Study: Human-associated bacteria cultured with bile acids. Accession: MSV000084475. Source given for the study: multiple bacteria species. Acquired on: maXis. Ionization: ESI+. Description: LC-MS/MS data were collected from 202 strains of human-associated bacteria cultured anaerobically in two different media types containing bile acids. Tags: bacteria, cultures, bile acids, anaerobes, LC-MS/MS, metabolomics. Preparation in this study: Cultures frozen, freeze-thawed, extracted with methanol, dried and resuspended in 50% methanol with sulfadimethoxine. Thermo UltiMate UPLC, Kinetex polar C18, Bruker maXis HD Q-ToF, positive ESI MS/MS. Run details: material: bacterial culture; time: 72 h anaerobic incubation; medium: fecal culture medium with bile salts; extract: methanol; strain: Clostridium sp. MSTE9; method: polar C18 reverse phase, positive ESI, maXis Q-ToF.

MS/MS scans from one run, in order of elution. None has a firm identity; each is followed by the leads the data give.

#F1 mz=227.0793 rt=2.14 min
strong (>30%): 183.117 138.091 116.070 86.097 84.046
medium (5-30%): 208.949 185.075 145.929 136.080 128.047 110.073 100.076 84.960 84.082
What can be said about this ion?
Tentative composition C11H12N2NaO2+. The call may need more than this one scan.

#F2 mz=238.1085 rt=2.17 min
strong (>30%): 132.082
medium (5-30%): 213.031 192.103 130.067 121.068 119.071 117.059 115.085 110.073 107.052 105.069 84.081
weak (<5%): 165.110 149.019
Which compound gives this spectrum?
Ion C12H16NO4+, likely [M+H]+ of C12H15NO4; structure open. Class: Carboxylic acids and derivatives. (p = 0.84).
Peak assignments: 84.081 C5H10N+ | 119.071 C5H11O3+ | 130.067 C9H8N+ | 132.082 C9H10N+ | 192.103 C11H14NO2+

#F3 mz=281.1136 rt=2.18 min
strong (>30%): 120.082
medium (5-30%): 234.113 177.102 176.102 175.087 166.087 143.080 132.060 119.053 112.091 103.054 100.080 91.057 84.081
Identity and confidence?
Tentatively Asp-Phe, NC(CC(=O)O)C(=O)NC(Cc1ccccc1)C(=O)O or a related isomer (C13H16N2O5, [M+H]+). Class: Carboxylic acids and derivatives. (p = 0.58).
Peak assignments: 84.081 C5H10N+ | 120.082 C8H10N+ | 166.087 C9H12NO2+ | 175.087 C10H11N2O+
Ranked candidates for C13H16N2O5 [M+H]+: Asp-Phe, NC(CC(=O)O)C(=O)NC(Cc1ccccc1)C(=O)O, p=58% | H-phe-asp-oh, NC(Cc1ccccc1)C(=O)NC(CC(=O)O)C(=O)O, p=19% | other, p=23%

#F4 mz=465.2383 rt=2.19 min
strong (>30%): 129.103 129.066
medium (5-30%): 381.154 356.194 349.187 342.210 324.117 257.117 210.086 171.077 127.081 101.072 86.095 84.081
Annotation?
Small ions: 129.066 C5H9N2O2+, 101.072 C4H9N2O+, 84.081 C5H10N+. Possible markers: 84.081 (lysine or pipecolate immonium). No formula scored well. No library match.

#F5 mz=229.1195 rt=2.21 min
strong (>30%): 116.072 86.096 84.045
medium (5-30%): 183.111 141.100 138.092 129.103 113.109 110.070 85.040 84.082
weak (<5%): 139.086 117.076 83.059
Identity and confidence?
Ion C10H17N2O4+, likely [M+H]+ of C10H16N2O4; structure open. Class: Carboxylic acids and derivatives. (p = 0.75).
Peak assignments: 84.045 C4H6NO+ | 84.082 C5H10N+ | 85.040 C3H5N2O+ | 86.096 C5H12N+ | 113.109 C6H13N2+ | 116.072 C5H10NO2+ | 129.103 C6H13N2O+ | 138.092 C8H12NO+ | 139.086 C7H11N2O+

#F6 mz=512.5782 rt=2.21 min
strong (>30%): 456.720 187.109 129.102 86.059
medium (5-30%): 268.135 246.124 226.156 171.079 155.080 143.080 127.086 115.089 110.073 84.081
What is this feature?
Small ions: 84.081 C5H10N+. Possible markers: 84.081 (lysine or pipecolate immonium). No formula scored well. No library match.

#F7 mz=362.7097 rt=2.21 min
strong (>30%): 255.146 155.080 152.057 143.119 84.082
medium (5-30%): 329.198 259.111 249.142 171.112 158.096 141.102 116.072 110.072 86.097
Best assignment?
Small ions: 143.119 C7H15N2O+, 116.072 C5H10NO2+, 86.097 C5H12N+, 84.082 C5H10N+. Possible markers: 86.097 (leucine or isoleucine immonium), 84.082 (lysine or pipecolate immonium). No formula scored well. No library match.

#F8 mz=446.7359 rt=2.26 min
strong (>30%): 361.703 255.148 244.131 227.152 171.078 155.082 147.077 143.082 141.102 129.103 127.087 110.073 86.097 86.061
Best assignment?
Small ions: 147.077 C5H11N2O3+, 143.082 C6H11N2O2+, 86.097 C5H12N+, 86.061 C4H8NO+. Possible markers: 86.097 (leucine or isoleucine immonium). No formula scored well. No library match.

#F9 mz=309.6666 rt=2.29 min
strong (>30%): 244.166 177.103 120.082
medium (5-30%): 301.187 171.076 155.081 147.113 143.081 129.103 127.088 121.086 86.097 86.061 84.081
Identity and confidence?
Small ions: 86.097 C5H12N+, 86.061 C4H8NO+, 84.081 C5H10N+. No formula scored well. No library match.

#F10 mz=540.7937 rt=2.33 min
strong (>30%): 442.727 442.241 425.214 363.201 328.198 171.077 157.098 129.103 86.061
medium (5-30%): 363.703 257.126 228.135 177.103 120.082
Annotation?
Small ions: 120.082 C8H10N+, 86.061 C4H8NO+. Possible markers: 120.082 (phenylalanine immonium). No formula scored well. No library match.

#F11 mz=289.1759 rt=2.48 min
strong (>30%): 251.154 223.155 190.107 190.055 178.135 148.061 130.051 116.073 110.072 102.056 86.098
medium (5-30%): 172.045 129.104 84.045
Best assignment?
Composition C13H25N2O5+; not identified further. A better scan would help confirm this.

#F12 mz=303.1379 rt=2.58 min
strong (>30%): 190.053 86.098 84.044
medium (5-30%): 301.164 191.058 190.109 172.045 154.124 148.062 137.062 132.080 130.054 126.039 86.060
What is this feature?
Ion C13H23N2O4S+, likely [M+H]+ of C13H22N2O4S; structure open. (p = 0.80).
Peak assignments: 86.060 C4H8NO+ | 126.039 C6H8NS+ | 130.054 C8H6N2+• | 148.062 C5H10NO4+ | 154.124 C9H16NO+ | 190.053 C7H12NO3S+ | 190.109 C8H16NO4+

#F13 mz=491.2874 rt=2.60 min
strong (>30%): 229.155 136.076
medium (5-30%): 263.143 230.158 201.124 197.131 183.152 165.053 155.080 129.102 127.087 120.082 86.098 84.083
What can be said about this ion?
Tentative composition C25H39N4O6+. (p = 0.59).
Peak assignments: 120.082 C8H10N+ | 127.087 C6H11N2O+ | 129.102 C6H13N2O+ | 136.076 C8H10NO+ | 165.053 C7H7N3O2+• | 183.152 C10H19N2O+ | 197.131 C10H17N2O2+ | 201.124 C9H17N2O3+ | 229.155 C11H21N2O3+ | 263.143 C17H17N3+•
Ranked candidates for C25H38N4O6 [M+H]+: tyrosyl-l-valyl-l-prolyl-l-leucine, CC(C)CC(NC(=O)C1CCCN1C(=O)C(NC(=O)C(N)Cc1ccc(O)cc1)C(C)C)C(=O)O, p=34% | other, p=66%

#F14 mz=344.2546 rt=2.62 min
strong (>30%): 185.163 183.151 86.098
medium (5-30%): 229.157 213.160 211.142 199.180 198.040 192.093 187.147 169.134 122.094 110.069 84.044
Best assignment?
Tentative composition C17H34N3O4+. (p = 0.80).
Peak assignments: 84.044 C4H6NO+ | 86.098 C5H12N+ | 122.094 C3H12N3O2+ | 169.134 C9H17N2O+ | 183.151 C10H19N2O+ | 213.160 C11H21N2O2+ | 229.157 C11H21N2O3+
Ranked candidates for C17H33N3O4 [M+H]+: Ile-Ile-Val, CCC(C)C(N)C(=O)NC(C(=O)NC(C(=O)O)C(C)C)C(C)CC, p=16% | Leu-Ile-Val, CCC(C)C(NC(=O)C(N)CC(C)C)C(=O)NC(C(=O)O)C(C)C, p=7% | Leu-Val-Ile, CCC(C)C(NC(=O)C(NC(=O)C(N)CC(C)C)C(C)C)C(=O)O, p=5% | Ile-Leu-Val, CCC(C)C(N)C(=O)NC(CC(C)C)C(=O)NC(C(=O)O)C(C)C, p=4% | other, p=68%

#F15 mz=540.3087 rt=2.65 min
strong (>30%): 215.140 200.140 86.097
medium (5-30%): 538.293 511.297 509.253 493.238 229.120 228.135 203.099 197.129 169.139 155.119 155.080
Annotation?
Small ions: 86.097 C5H12N+. Possible markers: 86.097 (leucine or isoleucine immonium). No formula scored well. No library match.

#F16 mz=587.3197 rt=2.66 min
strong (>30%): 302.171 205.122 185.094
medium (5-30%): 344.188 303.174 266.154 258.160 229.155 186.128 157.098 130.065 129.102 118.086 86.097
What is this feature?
Ion C29H43N6O7+, likely [M+H]+ of C29H42N6O7; structure open. Class: Polypeptides. A better scan would help confirm this. (p = 0.89).
Peak assignments: 86.097 C5H12N+ | 129.102 C6H13N2O+ | 130.065 C9H8N+ | 157.098 C7H13N2O2+ | 185.094 C8H13N2O3+ | 186.128 C13H16N+ | 229.155 C11H21N2O3+ | 344.188 C20H26NO4+

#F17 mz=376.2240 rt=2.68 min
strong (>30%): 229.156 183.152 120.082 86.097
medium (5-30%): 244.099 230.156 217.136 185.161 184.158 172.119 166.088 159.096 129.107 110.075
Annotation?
Ion C20H30N3O4+, likely [M+H]+ of C20H29N3O4; structure open. (p = 0.77).
Peak assignments: 86.097 C5H12N+ | 120.082 C8H10N+ | 166.088 C9H12NO2+ | 217.136 C13H17N2O+ | 229.156 C11H21N2O3+ | 230.156 C15H20NO+ | 244.099 C14H14NO3+

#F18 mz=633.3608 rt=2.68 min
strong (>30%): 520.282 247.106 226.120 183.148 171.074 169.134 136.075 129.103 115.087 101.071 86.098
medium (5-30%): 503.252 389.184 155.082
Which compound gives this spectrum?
Tentative composition C31H49N6O8+. (p = 0.52).
Peak assignments: 86.098 C5H12N+ | 101.071 C4H9N2O+ | 115.087 C5H11N2O+ | 129.103 C6H13N2O+ | 136.075 C6H8N4+• | 155.082 C7H11N2O2+ | 169.134 C9H17N2O+ | 226.120 C10H16N3O3+ | 247.106 C8H15N4O5+ | 389.184 C19H25N4O5+ | 503.252 C25H35N4O7+
Ranked candidates for C31H48N6O8 [M+H]+: CC(C)CC(N)C(=O)N1CCCC1C(=O)NC(CCC(N)=O)C(=O)NC(Cc1ccc(O)cc1)C(=O)NC(CC(C)C)C(=O)O, p=21% | other, p=79%

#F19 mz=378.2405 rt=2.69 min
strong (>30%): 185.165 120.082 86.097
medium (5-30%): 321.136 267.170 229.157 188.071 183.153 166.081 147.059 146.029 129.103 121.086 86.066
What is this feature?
Tentatively Leu-Val-Phe, CC(C)CC(N)C(=O)NC(C(=O)NC(Cc1ccccc1)C(=O)O)C(C)C or a related isomer (C20H31N3O4, [M+H]+). (p = 0.50).
Peak assignments: 86.097 C5H12N+ | 120.082 C8H10N+ | 129.103 C6H13N2O+ | 185.165 C10H21N2O+ | 188.071 C11H10NO2+ | 229.157 C11H21N2O3+ | 267.170 C14H23N2O3+
Ranked candidates for C20H31N3O4 [M+H]+: Leu-Val-Phe, CC(C)CC(N)C(=O)NC(C(=O)NC(Cc1ccccc1)C(=O)O)C(C)C, p=34% | Ile-Val-Phe, CCC(C)C(N)C(=O)NC(C(=O)NC(Cc1ccccc1)C(=O)O)C(C)C, p=6% | Val-Ile-Phe, CCC(C)C(NC(=O)C(N)C(C)C)C(=O)NC(Cc1ccccc1)C(=O)O, p=5% | Phe-Leu-Val, CC(C)CC(NC(=O)C(N)Cc1ccccc1)C(=O)NC(C(=O)O)C(C)C, p=4% | Val-Leu-Phe, CC(C)CC(NC(=O)C(N)C(C)C)C(=O)NC(Cc1ccccc1)C(=O)O, p=4% | other, p=47%

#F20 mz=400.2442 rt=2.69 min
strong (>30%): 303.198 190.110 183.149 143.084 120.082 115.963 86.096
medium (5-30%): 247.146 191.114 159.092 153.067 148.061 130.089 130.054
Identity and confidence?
Tentative composition C19H34N3O6+. A better scan would help confirm this. (p = 0.76).
Peak assignments: 86.096 C5H12N+ | 120.082 C8H10N+ | 130.054 C8H6N2+• | 148.061 C5H10NO4+ | 153.067 C7H9N2O2+ | 159.092 C10H11N2+ | 183.149 C10H19N2O+ | 190.110 C8H16NO4+ | 303.198 C17H25N3O2+•
Ranked candidates for C19H33N3O6 [M+H]+: COC(=O)CNC(=O)C(CC(C)C)NC(=O)C1CCCN1C(=O)OC(C)(C)C, p=15% | other, p=85%

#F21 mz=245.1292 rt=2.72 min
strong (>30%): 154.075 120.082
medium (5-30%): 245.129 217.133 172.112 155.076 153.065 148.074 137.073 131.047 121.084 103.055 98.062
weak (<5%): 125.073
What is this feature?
[M+H]+ of C14H16N2O2; probably cyclo(L-Phe-D-Pro), O=C1NC(Cc2ccccc2)C(=O)N2CCCC12 or a near isomer. Class: Carboxylic acids and derivatives. (p = 0.83).
Peak assignments: 98.062 C5H8NO+ | 103.055 C8H7+ | 120.082 C8H10N+ | 137.073 C7H9N2O+ | 154.075 C7H10N2O2+• | 245.129 C14H17N2O2+ (precursor)
Ranked candidates for C14H16N2O2 [M+H]+: cyclo(L-Phe-D-Pro), O=C1NC(Cc2ccccc2)C(=O)N2CCCC12, p=83% | other, p=17%

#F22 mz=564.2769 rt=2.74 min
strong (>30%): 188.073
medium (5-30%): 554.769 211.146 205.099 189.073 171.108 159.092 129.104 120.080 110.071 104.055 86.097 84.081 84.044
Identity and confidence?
Small ions: 159.092 C10H11N2+, 110.071 C5H8N3+, 86.097 C5H12N+, 84.081 C5H10N+. Possible markers: 159.092 (tryptophan immonium), 110.071 (histidine immonium), 84.081 (lysine or pipecolate immonium). No formula scored well. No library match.

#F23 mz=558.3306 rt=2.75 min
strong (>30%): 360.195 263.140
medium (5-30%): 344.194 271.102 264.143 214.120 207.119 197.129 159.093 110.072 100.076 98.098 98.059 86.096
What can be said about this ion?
Ion C29H44N5O6+, likely [M+H]+ of C29H43N5O6; structure open. A better scan would help confirm this. (p = 0.87).
Peak assignments: 86.096 C5H12N+ | 98.098 C6H12N+ | 100.076 C5H10NO+ | 110.072 C5H8N3+ | 159.093 C10H11N2+ | 197.129 C10H17N2O2+ | 207.119 C16H15+ | 214.120 C9H16N3O3+ | 263.140 C14H19N2O3+ | 271.102 C19H13NO+• | 344.194 C14H26N5O5+ | 360.195 C19H26N3O4+
Ranked candidates for C29H43N5O6 [M+H]+: CC(C)C(N)C(=O)NC(C(=O)N1CCCC1C(=O)N1CCCC1C(=O)NC(Cc1ccccc1)C(=O)O)C(C)C, p=36% | other, p=64%

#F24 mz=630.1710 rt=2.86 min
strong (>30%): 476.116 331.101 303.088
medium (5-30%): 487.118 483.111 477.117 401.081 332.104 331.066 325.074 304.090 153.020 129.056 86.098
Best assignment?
Small ions: 129.056 C6H9O3+. No formula scored well. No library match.

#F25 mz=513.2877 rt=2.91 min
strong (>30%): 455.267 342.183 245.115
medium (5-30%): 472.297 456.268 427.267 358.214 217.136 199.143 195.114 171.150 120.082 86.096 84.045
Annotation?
Small ions: 120.082 C8H10N+, 86.096 C5H12N+, 84.045 C4H6NO+. Possible markers: 120.082 (phenylalanine immonium), 86.096 (leucine or isoleucine immonium), 84.045 (glutamate or glutamine fragment). No formula scored well. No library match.

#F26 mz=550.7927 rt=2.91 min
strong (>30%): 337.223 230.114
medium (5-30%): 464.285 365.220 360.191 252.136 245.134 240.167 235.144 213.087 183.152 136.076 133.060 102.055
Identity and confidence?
Small ions: 102.055 C4H8NO2+. No formula scored well. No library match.

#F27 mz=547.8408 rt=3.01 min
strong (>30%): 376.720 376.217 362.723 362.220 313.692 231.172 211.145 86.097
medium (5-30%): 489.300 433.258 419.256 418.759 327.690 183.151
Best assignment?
Small ions: 86.097 C5H12N+. Possible markers: 86.097 (leucine or isoleucine immonium). No formula scored well. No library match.

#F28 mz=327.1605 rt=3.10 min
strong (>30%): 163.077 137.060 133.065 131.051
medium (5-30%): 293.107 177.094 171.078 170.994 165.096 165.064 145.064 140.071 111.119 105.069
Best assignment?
Composition C20H23O4+; not identified further. (p = 1.00).
Peak assignments: 131.051 C9H7O+ | 133.065 C9H9O+ | 137.060 C8H9O2+ | 163.077 C10H11O2+
Ranked candidates for C20H26O6 [M+H-2H2O]+: Secoisolariciresinol, COc1cc(CC(CO)C(CO)Cc2ccc(O)c(OC)c2)ccc1O, p=28% | other, p=72%

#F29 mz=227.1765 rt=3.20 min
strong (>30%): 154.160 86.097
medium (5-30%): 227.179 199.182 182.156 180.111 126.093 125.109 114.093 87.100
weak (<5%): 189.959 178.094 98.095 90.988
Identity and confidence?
Ion C12H23N2O2+, likely [M+H]+ of C12H22N2O2; structure open. A better scan would help confirm this. (p = 0.91).
Peak assignments: 86.097 C5H12N+ | 125.109 C7H13N2+ | 126.093 C7H12NO+ | 154.160 C10H20N+ | 182.156 C11H20NO+ | 199.182 C11H23N2O+ | 227.179 C12H23N2O2+ (precursor)
Ranked candidates for C12H22N2O2 [M+H]+: Cyclo(L-leucyl-leucyl), CC(C)CC1NC(=O)C(CC(C)C)NC1=O, p=30% | Cyclo-(Leu-Ile), CCC(C)C1N=C(O)C(CC(C)C)N=C1O, p=9% | cyclo(L-isoleucyl-isoleucyl), CCC(C)C1NC(=O)C(C(C)CC)NC1=O, p=5% | other, p=56%
